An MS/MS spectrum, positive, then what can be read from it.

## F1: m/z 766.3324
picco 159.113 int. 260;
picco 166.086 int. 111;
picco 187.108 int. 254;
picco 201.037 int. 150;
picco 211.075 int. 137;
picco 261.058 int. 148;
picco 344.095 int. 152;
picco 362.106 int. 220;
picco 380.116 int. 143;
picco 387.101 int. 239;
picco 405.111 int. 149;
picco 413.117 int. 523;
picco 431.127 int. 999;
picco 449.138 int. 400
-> Fragments with one fitting formula: 166.086 C9H12NO2+, 159.113 C7H15N2O2+. No formula scored well. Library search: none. Eluted at 241 s.

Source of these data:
Organism or sample type: Streptomyces sp.
Acquired on: Q Exactive
Medium: ISP-2 agar
Method: C18 reversed phase, positive mode DDA, Q Exactive
Material: culture extract
Time: 14 days
Extract: methanol
Dataset: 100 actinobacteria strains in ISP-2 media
